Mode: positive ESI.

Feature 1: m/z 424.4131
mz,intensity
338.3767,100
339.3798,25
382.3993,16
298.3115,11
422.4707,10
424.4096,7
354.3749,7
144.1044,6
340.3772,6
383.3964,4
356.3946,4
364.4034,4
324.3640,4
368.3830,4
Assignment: Ion formula probably C27H54NO2+. A better scan would help confirm this. Observed at 10.3 min.

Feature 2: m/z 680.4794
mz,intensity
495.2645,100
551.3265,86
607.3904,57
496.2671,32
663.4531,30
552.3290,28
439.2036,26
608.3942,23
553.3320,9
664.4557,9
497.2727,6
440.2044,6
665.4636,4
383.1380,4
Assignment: Ion formula probably C42H67NO4P+. Observed at 10.2 min.

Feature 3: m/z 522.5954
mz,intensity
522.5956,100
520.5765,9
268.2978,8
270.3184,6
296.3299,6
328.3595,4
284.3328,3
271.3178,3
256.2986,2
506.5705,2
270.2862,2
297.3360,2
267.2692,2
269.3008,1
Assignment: Ion formula probably C36H76N+. Observed at 10.1 min.

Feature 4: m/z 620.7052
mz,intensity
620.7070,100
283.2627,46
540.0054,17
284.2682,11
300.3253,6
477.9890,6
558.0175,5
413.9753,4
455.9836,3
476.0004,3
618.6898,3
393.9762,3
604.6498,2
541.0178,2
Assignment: Reads as inorganic or metal-containing ion. A better scan would help confirm this. (p = 0.78). Observed at 10.4 min.

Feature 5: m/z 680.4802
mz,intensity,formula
495.2652,100,C30H40O4P+
551.3281,96,C34H48O4P+
607.3882,60,
552.3297,41,
663.4528,30,C42H64O4P+
496.2661,29,
608.3932,25,
439.2014,22,
664.4540,13,
553.3315,9,
383.1367,6,
609.3965,6,
497.2651,6,
440.2055,6,
Assignment: Ion formula probably C42H67NO4P+. (p = 0.86). Observed at 10.2 min.

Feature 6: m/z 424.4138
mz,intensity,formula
338.3779,100,C23H48N+
339.3792,29,
382.4031,27,
424.4096,9,
422.4711,8,
364.3906,7,
368.3913,7,C24H50NO+
336.3658,6,C23H46N+
383.3999,6,
422.4189,5,
380.3883,5,C25H50NO+
298.3105,3,
284.3433,3,
384.4135,3,
Assignment: Ion formula probably C27H54NO2+. A better scan would help confirm this. (p = 0.77). Observed at 10.4 min.

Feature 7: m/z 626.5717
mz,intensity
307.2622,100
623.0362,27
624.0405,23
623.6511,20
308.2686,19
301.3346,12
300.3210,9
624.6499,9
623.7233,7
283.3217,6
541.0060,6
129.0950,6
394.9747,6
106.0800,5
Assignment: Ion formula probably C38H76NO5+. A better scan would help confirm this. Observed at 10.1 min.

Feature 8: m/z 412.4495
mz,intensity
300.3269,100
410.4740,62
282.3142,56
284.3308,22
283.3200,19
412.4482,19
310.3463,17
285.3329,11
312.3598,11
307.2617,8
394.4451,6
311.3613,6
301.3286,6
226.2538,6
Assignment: Ion formula probably C27H58NO+. A better scan would help confirm this. Observed at 10.0 min.

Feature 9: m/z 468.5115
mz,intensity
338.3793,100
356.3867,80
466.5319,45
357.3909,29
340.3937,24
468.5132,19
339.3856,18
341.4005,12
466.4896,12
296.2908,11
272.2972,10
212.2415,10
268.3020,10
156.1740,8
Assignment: Ion formula probably C31H66NO+. Observed at 10.5 min.

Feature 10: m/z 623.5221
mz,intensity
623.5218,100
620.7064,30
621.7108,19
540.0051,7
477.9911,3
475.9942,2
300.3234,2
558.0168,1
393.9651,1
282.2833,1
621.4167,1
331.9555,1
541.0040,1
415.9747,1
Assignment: Reads as inorganic or metal-containing ion. A better scan would help confirm this. (p = 0.78). Observed at 10.4 min.

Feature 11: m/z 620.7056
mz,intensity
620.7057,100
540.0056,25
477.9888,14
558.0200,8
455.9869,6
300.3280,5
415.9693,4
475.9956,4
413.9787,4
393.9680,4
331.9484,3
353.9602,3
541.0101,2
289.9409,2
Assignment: Reads as inorganic or metal-containing ion. (p = 0.80). Observed at 9.9 min.

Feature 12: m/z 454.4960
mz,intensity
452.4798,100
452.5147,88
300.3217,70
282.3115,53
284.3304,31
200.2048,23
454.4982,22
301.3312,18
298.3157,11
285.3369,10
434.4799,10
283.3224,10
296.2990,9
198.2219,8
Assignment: Ion formula probably C30H64NO+. A better scan would help confirm this. Observed at 10.6 min.

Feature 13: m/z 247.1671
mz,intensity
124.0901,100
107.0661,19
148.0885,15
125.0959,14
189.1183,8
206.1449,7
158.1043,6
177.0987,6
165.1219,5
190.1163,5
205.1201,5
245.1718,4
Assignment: Ion formula probably C12H19N6+. A better scan would help confirm this. Much of the strong signal is not assigned to this ion. Observed at 9.8 min.

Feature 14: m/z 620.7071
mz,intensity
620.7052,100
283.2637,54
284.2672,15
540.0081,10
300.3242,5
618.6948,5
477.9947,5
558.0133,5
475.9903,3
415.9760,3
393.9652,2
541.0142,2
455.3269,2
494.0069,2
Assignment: Reads as inorganic or metal-containing ion. A better scan would help confirm this. (p = 0.74). Observed at 10.4 min.

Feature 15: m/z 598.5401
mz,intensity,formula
307.2626,100,C20H35O2+
308.2673,21,
595.6805,5,
245.2268,5,C18H29+
309.2745,4,
95.0917,3,
263.2367,3,
Assignment: Ion formula probably C36H72NO5+. Observed at 10.1 min.

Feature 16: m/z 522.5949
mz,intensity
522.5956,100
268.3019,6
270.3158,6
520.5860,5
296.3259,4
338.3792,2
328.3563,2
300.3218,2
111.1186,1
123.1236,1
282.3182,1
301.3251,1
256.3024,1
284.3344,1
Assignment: Ion formula probably C36H76N+. Observed at 10.1 min.

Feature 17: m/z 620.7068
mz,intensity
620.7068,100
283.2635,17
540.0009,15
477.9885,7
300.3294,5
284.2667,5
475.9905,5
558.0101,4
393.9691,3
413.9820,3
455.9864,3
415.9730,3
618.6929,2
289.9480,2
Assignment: Reads as inorganic or metal-containing ion. A better scan would help confirm this. (p = 0.74). Observed at 10.4 min.

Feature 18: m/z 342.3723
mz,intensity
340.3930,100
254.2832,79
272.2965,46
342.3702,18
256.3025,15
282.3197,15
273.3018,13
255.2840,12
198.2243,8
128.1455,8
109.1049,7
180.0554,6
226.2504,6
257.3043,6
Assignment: Ion formula probably C22H48NO+. The call may need more than this one scan. Observed at 10.4 min.

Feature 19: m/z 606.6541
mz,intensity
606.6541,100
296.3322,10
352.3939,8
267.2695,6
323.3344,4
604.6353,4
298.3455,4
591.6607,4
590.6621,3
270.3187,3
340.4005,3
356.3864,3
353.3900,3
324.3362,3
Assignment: Formula candidates: C41H84NO+ (40% of fragment height). Observed at 10.4 min.

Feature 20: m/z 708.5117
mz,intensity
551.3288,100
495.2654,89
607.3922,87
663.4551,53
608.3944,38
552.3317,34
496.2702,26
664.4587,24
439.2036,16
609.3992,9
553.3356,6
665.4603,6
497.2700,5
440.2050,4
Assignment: Mass differences fit C2H7N to 663.4551. Formula candidates: C37H75NO9P+ (85% of fragment height). Observed at 10.2 min.

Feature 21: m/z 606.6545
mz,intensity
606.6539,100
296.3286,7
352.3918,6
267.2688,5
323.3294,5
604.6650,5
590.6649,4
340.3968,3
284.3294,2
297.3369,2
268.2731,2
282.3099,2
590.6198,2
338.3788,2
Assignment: Reads as siloxane background ion. A better scan would help confirm this. (p = 0.92). Observed at 9.9 min.

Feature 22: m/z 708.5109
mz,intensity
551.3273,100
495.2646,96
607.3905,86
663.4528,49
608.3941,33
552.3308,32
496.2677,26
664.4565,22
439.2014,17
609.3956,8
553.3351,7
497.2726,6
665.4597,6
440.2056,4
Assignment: Formula candidates: C37H75NO9P+ (87% of fragment height). Observed at 10.2 min.

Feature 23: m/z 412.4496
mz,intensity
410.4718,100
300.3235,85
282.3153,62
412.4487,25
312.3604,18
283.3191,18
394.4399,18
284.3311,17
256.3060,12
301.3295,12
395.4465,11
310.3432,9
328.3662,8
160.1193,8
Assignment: Ion formula probably C27H58NO+. A better scan would help confirm this. Observed at 10.0 min.

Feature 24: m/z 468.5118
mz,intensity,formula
356.3878,100,C23H50NO+
338.3775,71,C23H48N+
339.3821,39,
466.5328,37,
340.3911,28,
341.4085,15,
198.2255,13,
357.3888,11,
109.0983,10,
296.3005,9,
352.3857,9,
326.3383,8,
466.4921,8,
99.0890,8,
Assignment: Ion formula probably C31H66NO+. (p = 0.52). Observed at 10.5 min.

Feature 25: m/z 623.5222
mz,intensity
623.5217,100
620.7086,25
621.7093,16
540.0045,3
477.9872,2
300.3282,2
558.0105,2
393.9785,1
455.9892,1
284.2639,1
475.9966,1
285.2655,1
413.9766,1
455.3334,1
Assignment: Reads as inorganic or metal-containing ion. A better scan would help confirm this. (p = 0.78). Observed at 10.4 min.

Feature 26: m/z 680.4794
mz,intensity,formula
551.3267,100,
495.2660,95,C30H40O4P+
607.3903,55,C38H56O4P+
496.2665,30,
439.2032,28,C26H32O4P+
552.3310,27,
663.4530,26,C42H64O4P+
608.3966,24,
664.4620,11,C42H65O4P+•
383.1382,7,
440.1993,6,C25H31NO4P+
553.3368,5,
497.2766,5,
609.4044,5,
Assignment: Ion formula probably C42H67NO4P+. (p = 0.86). Observed at 10.2 min.

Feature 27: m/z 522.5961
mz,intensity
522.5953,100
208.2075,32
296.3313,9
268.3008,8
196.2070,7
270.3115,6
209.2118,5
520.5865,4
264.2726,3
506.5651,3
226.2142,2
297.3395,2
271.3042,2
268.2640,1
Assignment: Formula candidates: C36H76N+ (57% of fragment height). Assuming C36H76N+: fragments: 506.5651 C35H72N+, 296.3313 C20H42N+, 268.3008 C18H38N+. Observed at 9.8 min.

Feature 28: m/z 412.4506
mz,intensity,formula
300.3276,100,C19H42NO+
282.3160,97,C19H40N+
410.4746,71,
284.3318,42,C19H42N+
283.3232,22,
307.2678,22,
310.3462,20,C21H44N+
312.3664,14,C21H46N+
301.3299,12,
328.3615,10,C21H46NO+
114.1321,9,
394.4352,8,
240.2686,8,C16H34N+
395.4382,7,
Assignment: Ion formula probably C27H58NO+. (p = 0.74). Observed at 10.1 min.

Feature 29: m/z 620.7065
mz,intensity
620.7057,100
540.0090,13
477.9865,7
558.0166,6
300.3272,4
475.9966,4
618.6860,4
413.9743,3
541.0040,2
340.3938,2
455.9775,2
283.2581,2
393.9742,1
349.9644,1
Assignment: Reads as inorganic or metal-containing ion. A better scan would help confirm this. (p = 0.77). Observed at 10.5 min.

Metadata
Sample origin: Trachymyrmex septentrionalis
Instrument: impact
Preparation in this study: DCM:MeOH 2:1 extraction; UltiMate 3000 UPLC, Kinetex 1.7 um C18 column (50x2.1 mm), Maxis Q-TOF (Bruker) ESI positive MS/MS.
This injection: treatment: control (PBS); extract: dichloromethane-methanol 2:1
Title: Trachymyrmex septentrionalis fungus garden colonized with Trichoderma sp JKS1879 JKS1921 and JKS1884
